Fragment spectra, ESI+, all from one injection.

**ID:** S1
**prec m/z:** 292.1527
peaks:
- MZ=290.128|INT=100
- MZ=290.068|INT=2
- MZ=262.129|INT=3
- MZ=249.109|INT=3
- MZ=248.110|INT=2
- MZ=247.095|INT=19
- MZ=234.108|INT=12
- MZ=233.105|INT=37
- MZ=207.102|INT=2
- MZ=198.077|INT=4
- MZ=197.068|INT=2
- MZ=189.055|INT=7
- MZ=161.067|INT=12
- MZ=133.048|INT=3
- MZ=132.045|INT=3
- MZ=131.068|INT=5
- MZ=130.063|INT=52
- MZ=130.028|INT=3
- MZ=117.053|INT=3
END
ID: Ion formula probably C16H22NO4+. This scan alone may not settle the call. Observed at 3.8 min.

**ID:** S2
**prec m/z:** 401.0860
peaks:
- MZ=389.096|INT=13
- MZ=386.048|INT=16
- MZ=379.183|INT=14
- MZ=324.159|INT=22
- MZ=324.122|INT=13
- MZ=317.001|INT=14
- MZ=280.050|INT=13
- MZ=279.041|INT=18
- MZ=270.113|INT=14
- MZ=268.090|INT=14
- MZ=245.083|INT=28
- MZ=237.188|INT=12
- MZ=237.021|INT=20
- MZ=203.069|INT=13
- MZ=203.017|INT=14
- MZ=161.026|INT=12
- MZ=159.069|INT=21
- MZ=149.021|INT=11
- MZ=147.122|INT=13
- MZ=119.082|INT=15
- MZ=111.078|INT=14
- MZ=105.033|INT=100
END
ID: Ion formula probably C20H17O9+. Another ion of the same compound would help confirm this. Much of the strong signal is not assigned to this ion. Observed at 3.8 min.

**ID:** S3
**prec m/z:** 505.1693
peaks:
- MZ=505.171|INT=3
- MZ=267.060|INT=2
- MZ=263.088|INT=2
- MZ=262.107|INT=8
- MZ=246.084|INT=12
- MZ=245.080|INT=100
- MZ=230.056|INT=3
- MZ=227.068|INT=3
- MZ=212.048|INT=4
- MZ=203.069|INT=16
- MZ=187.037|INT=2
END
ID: Likely formula C23H30O11 ([M+Na]+, ion C23H30NaO11+). Another ion of the same compound would help confirm this. Estimated probability 0.80. Observed at 3.8 min.

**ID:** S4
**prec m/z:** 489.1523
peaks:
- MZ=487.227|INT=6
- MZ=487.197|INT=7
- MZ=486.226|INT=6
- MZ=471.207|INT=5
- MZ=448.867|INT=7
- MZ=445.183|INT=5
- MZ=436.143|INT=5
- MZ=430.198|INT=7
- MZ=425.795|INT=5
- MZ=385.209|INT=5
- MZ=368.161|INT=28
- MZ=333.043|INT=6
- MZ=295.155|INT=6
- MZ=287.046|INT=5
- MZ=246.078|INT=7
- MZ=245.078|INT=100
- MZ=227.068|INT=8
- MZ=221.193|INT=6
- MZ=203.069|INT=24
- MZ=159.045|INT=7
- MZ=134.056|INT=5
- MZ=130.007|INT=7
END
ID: Composition C28H25O8+; not identified further. Class: Coumarins and derivatives. This scan alone may not settle the call. Estimated probability 0.93. Observed at 3.9 min.

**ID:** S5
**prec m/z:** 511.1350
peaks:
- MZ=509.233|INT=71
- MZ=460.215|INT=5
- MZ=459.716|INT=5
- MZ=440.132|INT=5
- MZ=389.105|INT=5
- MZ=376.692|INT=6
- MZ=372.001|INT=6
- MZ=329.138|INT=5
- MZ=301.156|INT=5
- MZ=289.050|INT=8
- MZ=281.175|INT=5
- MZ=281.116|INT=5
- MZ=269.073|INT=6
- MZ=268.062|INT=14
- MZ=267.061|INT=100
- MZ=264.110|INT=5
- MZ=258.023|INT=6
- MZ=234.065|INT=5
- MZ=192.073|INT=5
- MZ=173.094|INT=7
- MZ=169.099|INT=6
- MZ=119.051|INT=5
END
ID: Ion formula probably C28H24NaO8+. Another ion of the same compound would help confirm this. Estimated probability 0.80. Observed at 3.9 min.

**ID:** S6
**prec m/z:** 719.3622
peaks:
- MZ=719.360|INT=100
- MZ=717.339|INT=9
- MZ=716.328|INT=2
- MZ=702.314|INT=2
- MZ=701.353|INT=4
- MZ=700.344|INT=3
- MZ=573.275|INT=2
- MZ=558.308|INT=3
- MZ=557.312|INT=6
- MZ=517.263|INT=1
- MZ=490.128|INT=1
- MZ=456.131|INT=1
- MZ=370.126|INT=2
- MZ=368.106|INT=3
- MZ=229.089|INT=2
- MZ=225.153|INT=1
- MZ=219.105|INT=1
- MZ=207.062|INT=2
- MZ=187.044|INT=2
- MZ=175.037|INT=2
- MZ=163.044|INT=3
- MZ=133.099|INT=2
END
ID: Likely formula C36H56O13 ([M+Na]+, ion C36H56NaO13+). Another ion of the same compound would help confirm this. Estimated probability 0.79. Observed at 3.9 min.

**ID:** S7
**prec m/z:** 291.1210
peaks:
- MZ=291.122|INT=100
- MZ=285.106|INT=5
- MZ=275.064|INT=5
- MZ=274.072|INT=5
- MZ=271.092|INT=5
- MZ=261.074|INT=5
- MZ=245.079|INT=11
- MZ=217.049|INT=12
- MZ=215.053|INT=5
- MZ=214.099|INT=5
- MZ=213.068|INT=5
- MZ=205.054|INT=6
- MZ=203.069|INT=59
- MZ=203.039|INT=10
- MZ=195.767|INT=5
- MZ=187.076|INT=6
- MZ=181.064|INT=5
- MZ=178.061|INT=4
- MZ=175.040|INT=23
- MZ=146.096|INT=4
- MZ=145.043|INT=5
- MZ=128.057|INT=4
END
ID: Likely formula C16H18O5 ([M+H]+, ion C16H19O5+). Class: Coumarins and derivatives. Estimated probability 0.83. Observed at 4.0 min.
Structure candidates for C16H18O5 [M+H]+, most likely first: CCOC1c2c(ccc3ccc(=O)oc23)OC(C)(C)C1O (0.48); other (0.52)

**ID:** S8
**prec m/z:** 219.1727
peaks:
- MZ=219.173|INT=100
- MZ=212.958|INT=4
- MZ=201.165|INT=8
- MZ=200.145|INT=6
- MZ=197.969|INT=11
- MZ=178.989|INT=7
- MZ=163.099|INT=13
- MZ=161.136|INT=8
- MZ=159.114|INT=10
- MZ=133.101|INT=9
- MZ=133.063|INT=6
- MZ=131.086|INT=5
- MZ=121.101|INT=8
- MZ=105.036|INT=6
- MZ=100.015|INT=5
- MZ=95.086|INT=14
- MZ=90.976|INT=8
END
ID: Ion formula probably C15H23O+. This scan alone may not settle the call. Observed at 4.0 min.

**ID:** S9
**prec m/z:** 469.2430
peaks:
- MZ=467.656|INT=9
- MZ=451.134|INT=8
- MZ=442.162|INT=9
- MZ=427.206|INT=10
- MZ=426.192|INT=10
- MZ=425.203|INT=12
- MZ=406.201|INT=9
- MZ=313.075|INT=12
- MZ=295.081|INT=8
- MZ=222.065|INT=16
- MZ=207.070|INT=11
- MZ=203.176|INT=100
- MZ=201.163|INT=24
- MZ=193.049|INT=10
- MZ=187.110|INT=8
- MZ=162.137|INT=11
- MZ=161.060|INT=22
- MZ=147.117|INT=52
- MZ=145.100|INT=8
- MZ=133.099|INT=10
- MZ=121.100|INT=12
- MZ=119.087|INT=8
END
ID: Ion formula probably C24H37O9+. Estimated probability 0.82. Observed at 4.0 min.

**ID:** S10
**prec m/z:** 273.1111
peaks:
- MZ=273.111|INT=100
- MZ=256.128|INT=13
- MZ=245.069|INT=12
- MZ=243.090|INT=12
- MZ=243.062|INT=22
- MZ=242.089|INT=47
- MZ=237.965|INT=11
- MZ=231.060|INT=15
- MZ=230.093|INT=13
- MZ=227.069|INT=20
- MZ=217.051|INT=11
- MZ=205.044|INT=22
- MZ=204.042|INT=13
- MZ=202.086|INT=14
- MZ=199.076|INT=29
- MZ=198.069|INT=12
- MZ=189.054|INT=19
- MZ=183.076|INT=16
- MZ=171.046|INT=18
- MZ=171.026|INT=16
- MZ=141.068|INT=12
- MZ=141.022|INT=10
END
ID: Fragments: 243.062 C14H11O4+, 227.069 C14H11O3+, 189.054 C11H9O3+, 141.068 C11H9+. Ion formula probably C16H17O4+. Observed at 4.0 min.

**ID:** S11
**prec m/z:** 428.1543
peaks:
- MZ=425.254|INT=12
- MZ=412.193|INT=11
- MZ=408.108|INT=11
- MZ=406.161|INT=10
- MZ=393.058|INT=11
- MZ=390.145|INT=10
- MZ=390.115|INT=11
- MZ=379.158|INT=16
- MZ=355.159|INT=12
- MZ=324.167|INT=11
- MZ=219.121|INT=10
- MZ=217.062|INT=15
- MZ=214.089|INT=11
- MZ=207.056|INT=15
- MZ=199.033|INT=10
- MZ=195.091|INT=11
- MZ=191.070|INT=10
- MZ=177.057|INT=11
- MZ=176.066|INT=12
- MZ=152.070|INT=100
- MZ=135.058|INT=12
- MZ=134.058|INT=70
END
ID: Ion formula probably C19H26NO10+. This scan alone may not settle the call. Estimated probability 0.76. Observed at 4.1 min.

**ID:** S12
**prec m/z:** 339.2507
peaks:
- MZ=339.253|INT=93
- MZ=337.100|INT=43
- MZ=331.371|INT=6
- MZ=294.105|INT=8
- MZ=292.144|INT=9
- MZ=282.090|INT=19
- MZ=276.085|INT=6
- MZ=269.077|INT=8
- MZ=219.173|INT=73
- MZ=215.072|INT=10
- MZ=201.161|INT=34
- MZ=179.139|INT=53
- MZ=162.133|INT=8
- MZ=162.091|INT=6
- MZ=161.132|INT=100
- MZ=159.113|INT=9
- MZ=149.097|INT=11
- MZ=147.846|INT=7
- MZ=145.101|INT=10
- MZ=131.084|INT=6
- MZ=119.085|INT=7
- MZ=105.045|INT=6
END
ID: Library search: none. Formula: undetermined. Fragments with one fitting formula: 161.132 C12H17+, 131.084 C10H11+, 119.085 C9H11+. Observed at 4.2 min.

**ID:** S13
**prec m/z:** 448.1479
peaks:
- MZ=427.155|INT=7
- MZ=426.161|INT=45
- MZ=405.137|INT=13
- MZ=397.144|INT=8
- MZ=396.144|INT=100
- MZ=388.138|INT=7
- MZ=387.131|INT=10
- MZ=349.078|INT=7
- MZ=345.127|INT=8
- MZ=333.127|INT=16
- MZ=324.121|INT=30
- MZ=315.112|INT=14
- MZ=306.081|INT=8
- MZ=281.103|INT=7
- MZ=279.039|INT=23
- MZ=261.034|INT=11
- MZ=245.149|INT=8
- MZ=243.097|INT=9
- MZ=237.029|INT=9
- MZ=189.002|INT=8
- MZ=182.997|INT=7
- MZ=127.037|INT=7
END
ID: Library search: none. Formula: undetermined. Mass differences fit HNCO to 405.137. Observed at 4.2 min.

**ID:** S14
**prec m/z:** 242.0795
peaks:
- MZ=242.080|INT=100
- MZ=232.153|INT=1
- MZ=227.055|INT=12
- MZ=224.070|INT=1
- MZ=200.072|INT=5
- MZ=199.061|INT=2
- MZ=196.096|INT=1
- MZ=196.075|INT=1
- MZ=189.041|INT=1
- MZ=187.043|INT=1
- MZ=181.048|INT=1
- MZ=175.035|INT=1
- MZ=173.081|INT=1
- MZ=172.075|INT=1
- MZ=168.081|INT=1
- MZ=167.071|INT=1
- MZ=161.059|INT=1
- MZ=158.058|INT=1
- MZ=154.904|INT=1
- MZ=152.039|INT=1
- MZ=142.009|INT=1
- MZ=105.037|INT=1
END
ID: Ion formula probably C14H12NO3+. This scan alone may not settle the call. Estimated probability 0.90. Observed at 4.2 min.

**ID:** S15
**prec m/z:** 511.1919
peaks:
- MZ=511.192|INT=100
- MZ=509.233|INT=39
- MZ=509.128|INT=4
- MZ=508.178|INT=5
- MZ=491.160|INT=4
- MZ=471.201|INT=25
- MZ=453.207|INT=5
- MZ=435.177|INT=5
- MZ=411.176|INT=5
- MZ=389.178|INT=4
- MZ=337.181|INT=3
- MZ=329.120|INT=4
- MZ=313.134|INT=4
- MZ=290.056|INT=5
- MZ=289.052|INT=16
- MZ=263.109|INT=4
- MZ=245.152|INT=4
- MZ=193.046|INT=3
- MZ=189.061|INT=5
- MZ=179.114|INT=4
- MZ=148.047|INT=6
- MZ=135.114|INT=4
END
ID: Ion formula probably C26H32NaO9+. Another ion of the same compound would help confirm this. Estimated probability 0.72. Observed at 4.3 min.

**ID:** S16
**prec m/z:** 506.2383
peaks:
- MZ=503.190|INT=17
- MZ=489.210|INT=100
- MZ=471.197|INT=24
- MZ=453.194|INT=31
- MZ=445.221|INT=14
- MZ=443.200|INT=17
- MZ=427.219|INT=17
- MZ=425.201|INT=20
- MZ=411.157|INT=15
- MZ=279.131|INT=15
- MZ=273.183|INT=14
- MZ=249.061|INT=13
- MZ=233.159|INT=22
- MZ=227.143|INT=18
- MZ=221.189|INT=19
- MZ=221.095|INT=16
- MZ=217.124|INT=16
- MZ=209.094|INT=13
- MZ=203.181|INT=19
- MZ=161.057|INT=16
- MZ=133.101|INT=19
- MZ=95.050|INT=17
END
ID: Peaks explained: 489.210 C26H33O9+, 471.197 C26H31O8+, 133.101 C10H13+. Ion formula probably C26H36NO9+. Estimated probability 0.84. Observed at 4.3 min.

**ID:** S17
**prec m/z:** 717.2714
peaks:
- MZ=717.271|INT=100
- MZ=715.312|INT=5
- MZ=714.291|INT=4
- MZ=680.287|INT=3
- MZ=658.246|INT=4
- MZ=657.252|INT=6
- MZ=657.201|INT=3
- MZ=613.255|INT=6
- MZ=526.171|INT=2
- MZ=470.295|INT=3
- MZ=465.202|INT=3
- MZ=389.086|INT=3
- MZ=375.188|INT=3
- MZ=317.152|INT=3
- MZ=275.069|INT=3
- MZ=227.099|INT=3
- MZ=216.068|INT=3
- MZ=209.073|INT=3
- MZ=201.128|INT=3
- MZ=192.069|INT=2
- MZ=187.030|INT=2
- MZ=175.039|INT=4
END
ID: Ion formula probably C34H46NaO15+. This scan alone may not settle the call. Observed at 4.4 min.

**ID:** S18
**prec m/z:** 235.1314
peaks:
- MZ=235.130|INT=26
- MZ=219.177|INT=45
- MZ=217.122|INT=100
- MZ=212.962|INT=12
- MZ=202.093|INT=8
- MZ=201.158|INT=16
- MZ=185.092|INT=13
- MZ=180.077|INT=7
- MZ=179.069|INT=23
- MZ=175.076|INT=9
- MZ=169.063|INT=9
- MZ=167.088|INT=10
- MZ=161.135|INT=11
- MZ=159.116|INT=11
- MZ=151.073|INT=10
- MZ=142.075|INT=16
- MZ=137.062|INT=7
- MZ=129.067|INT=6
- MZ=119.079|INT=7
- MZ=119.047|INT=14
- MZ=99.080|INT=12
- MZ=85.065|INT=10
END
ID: Main product ions: 217.122 C14H17O2+, 179.069 C10H11O3+, 119.047 C8H7O+, 99.080 C6H11O+. Ion formula probably C14H19O3+. Estimated probability 0.87. Observed at 4.4 min.

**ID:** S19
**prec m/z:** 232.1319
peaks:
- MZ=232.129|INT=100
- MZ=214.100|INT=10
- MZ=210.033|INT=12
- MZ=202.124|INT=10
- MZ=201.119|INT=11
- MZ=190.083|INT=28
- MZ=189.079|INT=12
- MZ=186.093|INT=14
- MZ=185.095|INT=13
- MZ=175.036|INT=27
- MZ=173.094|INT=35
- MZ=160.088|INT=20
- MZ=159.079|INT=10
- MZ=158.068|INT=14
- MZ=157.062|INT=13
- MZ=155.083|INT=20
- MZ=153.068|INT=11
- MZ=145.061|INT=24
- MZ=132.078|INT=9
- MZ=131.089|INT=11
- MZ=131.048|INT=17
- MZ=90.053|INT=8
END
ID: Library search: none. Formula: undetermined. Mass differences fit C3H6 to 190.083. Observed at 4.5 min.

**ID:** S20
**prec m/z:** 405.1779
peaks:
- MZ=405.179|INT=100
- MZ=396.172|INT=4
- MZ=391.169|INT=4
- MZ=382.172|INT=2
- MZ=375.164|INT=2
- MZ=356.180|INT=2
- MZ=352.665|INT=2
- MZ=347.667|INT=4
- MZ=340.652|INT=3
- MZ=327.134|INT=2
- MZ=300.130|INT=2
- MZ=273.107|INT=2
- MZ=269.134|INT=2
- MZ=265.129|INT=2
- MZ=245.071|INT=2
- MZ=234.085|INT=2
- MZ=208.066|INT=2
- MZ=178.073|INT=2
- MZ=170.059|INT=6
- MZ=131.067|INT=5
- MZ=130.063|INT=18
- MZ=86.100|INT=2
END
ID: Likely formula C24H24N2O4 ([M+H]+, ion C24H25N2O4+). This scan alone may not settle the call. Estimated probability 0.77. Observed at 4.5 min.

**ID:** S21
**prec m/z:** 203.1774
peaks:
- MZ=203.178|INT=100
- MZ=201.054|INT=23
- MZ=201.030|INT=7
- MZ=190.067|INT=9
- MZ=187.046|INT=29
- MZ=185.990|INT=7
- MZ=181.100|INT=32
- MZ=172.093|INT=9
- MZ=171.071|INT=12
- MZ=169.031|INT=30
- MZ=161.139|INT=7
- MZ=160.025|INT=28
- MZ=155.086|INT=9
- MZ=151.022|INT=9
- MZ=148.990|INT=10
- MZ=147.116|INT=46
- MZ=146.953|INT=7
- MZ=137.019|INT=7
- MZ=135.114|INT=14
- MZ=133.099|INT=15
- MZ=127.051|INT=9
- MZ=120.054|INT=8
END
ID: Composition C15H23+; not identified further. This scan alone may not settle the call. Observed at 4.6 min.

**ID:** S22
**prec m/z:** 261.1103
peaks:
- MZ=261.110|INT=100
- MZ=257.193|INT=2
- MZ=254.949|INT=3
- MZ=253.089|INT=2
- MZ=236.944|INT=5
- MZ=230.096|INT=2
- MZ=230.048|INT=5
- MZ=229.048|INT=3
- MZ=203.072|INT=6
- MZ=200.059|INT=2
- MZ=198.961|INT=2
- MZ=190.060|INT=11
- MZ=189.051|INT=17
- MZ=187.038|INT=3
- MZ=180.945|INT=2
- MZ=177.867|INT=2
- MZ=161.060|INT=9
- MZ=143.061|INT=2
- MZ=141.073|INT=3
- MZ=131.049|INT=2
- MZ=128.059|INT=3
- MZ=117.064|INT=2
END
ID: Composition C15H17O4+; not identified further. This scan alone may not settle the call. Observed at 4.6 min.

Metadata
Organism or sample type: Citrus sinensis
Acquired on: maXis 4G
Study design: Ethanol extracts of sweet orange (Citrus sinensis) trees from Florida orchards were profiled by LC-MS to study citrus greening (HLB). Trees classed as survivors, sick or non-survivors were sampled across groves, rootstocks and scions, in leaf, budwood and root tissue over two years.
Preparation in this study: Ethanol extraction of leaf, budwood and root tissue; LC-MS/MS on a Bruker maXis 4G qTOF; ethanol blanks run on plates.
Extract: ethanol
Setting: orchard grove
Genotype: rootstock Sour Orange
Health: Survivor
Disease rating: 2.5
Strain: Parson Brown scion
Material: Roots
Dataset: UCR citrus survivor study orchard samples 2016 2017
